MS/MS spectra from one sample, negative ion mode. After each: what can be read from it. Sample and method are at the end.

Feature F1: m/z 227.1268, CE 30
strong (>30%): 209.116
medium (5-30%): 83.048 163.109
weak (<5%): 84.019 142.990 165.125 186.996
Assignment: Neutral losses: H2O to 209.116. Formula candidates: C12H19O4-, score 0.74. The first would be C12H20O4 as [M-H]-. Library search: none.

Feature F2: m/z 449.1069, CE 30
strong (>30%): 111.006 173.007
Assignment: Ion formula C21H21O11-; adduct and structure open. Some main peaks are unassigned, so the spectrum may be mixed.

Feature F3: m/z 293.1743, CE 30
strong (>30%): 220.144 [C14H20O2-•] 221.152 [C14H21O2- (loss of C3H4O2)] 236.102 [C13H16O4-•]
Assignment: C17H25O4-; most likely C17H26O4 as [M-H]-. No structure assigned.
Ranked candidates for C17H26O4 [M-H]-: 37% CC(C)(C)C1=CC(O)(CCC(=O)O)C=C(C(C)(C)C)C1=O | 4% CCOC(=O)C1=CC(O)(C(C)(C)C)C(=O)C(C(C)(C)C)=C1 | 4% (3,5-ditert-butyl-4-hydroxyphenyl) 3-hydroxypropanoate, CC(C)(C)c1cc(OC(=O)CCO)cc(C(C)(C)C)c1O | 55% something else

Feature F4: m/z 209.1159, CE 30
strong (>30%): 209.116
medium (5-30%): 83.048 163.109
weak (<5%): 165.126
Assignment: Ion formula C12H17O3-; adduct and structure open.

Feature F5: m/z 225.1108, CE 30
strong (>30%): 109.063 204.987 207.100 [C12H15O3- (loss of H2O)] 225.110 [precursor]
medium (5-30%): 163.111 [C11H15O- (loss of CH2O3)]
Assignment: C12H17O4-; most likely C12H18O4 as [M-H]-. No structure assigned.

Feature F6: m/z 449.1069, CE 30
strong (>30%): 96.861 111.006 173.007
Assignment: Ion formula C21H21O11-; adduct and structure open. Some main peaks are unassigned, so the spectrum may be mixed.

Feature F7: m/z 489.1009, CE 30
strong (>30%): 285.038 [C15H9O6-]
medium (5-30%): 284.031 [C15H8O6-•] 489.102 [precursor]
Assignment: C23H21O12-; most likely C23H22O12 as [M-H]-. No structure assigned. Class: Flavonoids.
Ranked candidates for C23H22O12 [M-H]-: 8% COC(=O)CC1OC(Oc2cc(O)c3c(=O)cc(-c4ccc(O)c(O)c4)oc3c2)C(O)C(O)C1O | 5% kaempferol-O-acetylhexoside, CC(=O)OCC1OC(Oc2c(-c3ccc(O)cc3)oc3cc(O)cc(O)c3c2=O)C(O)C(O)C1O | 3% CC(=O)Oc1cc(O)c2c(=O)c(OC3OC(CO)C(O)C(O)C3O)c(-c3ccc(O)cc3)oc2c1 | 84% something else

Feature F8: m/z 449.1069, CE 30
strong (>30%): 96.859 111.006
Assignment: Ion formula C21H21O11-; adduct and structure open. This scan alone may not settle the call. Some main peaks are unassigned, so the spectrum may be mixed.

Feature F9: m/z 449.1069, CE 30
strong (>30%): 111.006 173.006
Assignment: Ion formula C21H21O11-; adduct and structure open. Some main peaks are unassigned, so the spectrum may be mixed.

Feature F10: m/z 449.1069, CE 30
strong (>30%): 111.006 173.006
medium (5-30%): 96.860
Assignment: Ion formula C21H21O11-; adduct and structure open. Some main peaks are unassigned, so the spectrum may be mixed.

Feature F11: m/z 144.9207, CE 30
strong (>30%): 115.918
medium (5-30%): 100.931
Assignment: Reads as inorganic or metal-containing ion.

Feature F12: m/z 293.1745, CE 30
strong (>30%): 193.157 [C13H21O-] 249.184 [C16H25O2- (loss of CO2)] 293.174 [precursor]
medium (5-30%): 136.087 [C9H12O-•] 192.113 [C12H16O2-•]
Assignment: C17H25O4-; most likely C17H26O4 as [M-H]-. No structure assigned.
